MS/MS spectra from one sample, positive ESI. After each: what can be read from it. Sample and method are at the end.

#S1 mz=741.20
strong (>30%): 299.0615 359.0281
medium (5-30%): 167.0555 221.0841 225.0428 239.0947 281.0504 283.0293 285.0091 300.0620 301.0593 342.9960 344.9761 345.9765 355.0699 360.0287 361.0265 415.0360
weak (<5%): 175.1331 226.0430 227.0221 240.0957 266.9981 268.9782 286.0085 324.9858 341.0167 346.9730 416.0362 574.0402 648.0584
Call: Reads as siloxane background ion. RT 3904 s.

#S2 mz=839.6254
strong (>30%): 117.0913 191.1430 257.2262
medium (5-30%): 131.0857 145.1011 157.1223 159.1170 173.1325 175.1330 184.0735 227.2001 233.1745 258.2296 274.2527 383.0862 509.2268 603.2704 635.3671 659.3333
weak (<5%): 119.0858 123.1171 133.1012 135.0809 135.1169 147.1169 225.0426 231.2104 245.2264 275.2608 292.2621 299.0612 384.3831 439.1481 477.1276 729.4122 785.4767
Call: Reads as siloxane background ion. This scan alone may not settle the call. RT 3858 s.

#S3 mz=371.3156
strong (>30%): 73.0476 91.0580 101.0602 111.0445 129.0549 285.0095
medium (5-30%): 55.0551 57.0708 71.0863 83.0498 89.0604 112.0478 130.0582 147.0652 268.9774 286.0097 287.0075 299.0613
weak (<5%): 59.0500 74.0471 102.0635 133.0860 167.0555 266.9989
Call: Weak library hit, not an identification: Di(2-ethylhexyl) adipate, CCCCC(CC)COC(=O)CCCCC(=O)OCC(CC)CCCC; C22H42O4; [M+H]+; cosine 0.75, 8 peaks. Formula: undetermined. By mass alone: 129.0549 C6H9O3+, 111.0445 C6H7O2+, 101.0602 C5H9O2+, 89.0604 C4H9O2+, 83.0498 C5H7O+, 71.0863 C5H11+. RT 3847 s.

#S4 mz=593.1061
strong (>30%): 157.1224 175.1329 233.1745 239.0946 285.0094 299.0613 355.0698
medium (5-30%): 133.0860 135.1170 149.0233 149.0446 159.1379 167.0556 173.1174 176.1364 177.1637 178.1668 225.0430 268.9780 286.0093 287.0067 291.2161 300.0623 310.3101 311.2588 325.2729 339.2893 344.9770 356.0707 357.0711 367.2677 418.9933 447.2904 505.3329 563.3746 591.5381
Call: Reads as siloxane background ion. RT 3821 s.

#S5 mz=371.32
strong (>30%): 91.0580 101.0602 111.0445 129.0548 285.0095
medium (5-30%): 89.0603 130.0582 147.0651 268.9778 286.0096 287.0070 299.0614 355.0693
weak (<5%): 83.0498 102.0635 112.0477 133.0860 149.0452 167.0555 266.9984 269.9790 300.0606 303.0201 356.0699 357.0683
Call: Reads as siloxane background ion. RT 3868 s.

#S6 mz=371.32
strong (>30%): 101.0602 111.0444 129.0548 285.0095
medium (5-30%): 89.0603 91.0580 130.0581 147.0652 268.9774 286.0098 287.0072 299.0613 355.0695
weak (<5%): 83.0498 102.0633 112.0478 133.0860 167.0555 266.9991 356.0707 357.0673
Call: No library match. Formula: undetermined. By mass alone: 129.0548 C6H9O3+, 111.0444 C6H7O2+, 101.0602 C5H9O2+, 89.0603 C4H9O2+. RT 3815 s.

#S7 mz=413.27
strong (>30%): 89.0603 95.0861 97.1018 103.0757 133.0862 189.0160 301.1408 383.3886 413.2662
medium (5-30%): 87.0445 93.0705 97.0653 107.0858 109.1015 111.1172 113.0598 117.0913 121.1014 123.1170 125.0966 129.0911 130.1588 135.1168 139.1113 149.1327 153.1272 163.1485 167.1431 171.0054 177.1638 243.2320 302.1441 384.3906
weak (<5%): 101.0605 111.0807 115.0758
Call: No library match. Formula: undetermined. By mass alone: 163.1485 C12H19+, 149.1327 C11H17+, 125.0966 C8H13O+, 123.1170 C9H15+, 121.1014 C9H13+, 117.0913 C6H13O2+, 115.0758 C6H11O2+, 113.0598 C6H9O2+, 111.1172 C8H15+, 111.0807 C7H11O+, 109.1015 C8H13+, 107.0858 C8H11+, 103.0757 C5H11O2+, 101.0605 C5H9O2+, 97.1018 C7H13+, 97.0653 C6H9O+, 95.0861 C7H11+, 93.0705 C7H9+, 89.0603 C4H9O2+, 87.0445 C4H7O2+. RT 3815 s.

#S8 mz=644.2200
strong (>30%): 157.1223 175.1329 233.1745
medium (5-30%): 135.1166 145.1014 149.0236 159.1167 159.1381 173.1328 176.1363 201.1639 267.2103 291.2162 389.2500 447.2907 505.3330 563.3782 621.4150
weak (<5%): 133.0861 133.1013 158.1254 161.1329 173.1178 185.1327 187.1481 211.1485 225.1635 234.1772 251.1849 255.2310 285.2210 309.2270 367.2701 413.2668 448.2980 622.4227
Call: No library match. Formula: undetermined. By mass alone: 173.1328 C13H17+, 145.1014 C11H13+. RT 3822 s.

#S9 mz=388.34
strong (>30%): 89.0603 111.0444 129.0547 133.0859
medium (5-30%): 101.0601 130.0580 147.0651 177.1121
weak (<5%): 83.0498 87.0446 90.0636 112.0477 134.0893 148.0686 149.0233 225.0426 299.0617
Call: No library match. Formula: undetermined. By mass alone: 111.0444 C6H7O2+, 101.0601 C5H9O2+, 89.0603 C4H9O2+. RT 3824 s.

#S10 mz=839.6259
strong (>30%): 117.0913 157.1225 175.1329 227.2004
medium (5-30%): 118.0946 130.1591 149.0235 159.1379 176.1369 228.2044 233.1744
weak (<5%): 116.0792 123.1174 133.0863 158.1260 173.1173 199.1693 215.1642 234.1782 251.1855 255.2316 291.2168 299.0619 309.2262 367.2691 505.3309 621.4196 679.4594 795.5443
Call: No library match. Formula: undetermined. By mass alone: 130.1591 C8H20N+, 117.0913 C6H13O2+. RT 3944 s.

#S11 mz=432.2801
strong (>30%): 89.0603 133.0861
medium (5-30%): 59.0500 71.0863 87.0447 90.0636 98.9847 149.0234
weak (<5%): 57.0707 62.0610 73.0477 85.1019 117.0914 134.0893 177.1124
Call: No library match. Formula: undetermined. By mass alone: 89.0603 C4H9O2+, 87.0447 C4H7O2+, 71.0863 C5H11+. RT 3819 s.

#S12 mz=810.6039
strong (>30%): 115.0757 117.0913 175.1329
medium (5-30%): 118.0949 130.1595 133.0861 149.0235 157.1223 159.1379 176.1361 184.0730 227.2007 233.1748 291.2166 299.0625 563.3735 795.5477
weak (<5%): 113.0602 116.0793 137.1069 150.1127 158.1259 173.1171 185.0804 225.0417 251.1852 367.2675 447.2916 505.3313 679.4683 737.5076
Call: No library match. Formula: undetermined. By mass alone: 130.1595 C8H20N+, 117.0913 C6H13O2+, 115.0757 C6H11O2+. RT 3819 s.

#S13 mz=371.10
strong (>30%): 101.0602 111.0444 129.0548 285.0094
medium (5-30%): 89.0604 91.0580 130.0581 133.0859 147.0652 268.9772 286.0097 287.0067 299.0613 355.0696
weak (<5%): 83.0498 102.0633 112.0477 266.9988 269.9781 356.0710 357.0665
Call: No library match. Formula: undetermined. By mass alone: 129.0548 C6H9O3+, 111.0444 C6H7O2+, 101.0602 C5H9O2+, 89.0604 C4H9O2+. RT 3815 s.

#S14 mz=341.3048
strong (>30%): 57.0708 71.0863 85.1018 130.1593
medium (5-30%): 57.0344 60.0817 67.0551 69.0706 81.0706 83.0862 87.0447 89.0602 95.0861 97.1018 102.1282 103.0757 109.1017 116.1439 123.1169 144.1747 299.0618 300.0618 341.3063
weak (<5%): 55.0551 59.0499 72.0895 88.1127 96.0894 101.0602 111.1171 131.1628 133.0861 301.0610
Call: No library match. Formula: undetermined. By mass alone: 130.1593 C8H20N+, 123.1169 C9H15+, 116.1439 C7H18N+, 109.1017 C8H13+, 103.0757 C5H11O2+, 102.1282 C6H16N+, 97.1018 C7H13+, 95.0861 C7H11+, 89.0602 C4H9O2+, 87.0447 C4H7O2+, 85.1018 C6H13+, 83.0862 C6H11+, 81.0706 C6H9+, 71.0863 C5H11+, 69.0706 C5H9+, 67.0551 C5H7+. RT 3907 s.

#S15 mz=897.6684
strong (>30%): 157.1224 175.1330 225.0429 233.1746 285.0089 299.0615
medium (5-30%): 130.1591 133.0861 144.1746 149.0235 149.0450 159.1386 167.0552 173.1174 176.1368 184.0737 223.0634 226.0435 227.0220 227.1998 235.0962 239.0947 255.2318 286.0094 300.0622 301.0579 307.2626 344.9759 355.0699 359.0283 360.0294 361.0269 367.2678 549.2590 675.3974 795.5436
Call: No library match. Formula: undetermined. By mass alone: 159.1386 C9H19O2+, 130.1591 C8H20N+. RT 3868 s.

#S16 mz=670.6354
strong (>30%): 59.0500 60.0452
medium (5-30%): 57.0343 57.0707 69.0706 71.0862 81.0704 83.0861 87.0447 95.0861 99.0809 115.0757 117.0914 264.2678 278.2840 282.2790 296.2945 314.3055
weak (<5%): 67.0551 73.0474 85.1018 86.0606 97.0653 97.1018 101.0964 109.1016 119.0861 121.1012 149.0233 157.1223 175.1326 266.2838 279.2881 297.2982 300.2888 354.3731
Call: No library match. Formula: undetermined. By mass alone: 117.0914 C6H13O2+, 115.0757 C6H11O2+, 99.0809 C6H11O+, 95.0861 C7H11+, 87.0447 C4H7O2+, 83.0861 C6H11+, 81.0704 C6H9+, 71.0862 C5H11+, 69.0706 C5H9+, 60.0452 C2H6NO+, 59.0500 C3H7O+, 57.0707 C4H9+. RT 3821 s.

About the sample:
Species: Theonella swinhoei
MS platform: Q Exactive
Strain: yellow chemotype
Material: whole sponge
Title: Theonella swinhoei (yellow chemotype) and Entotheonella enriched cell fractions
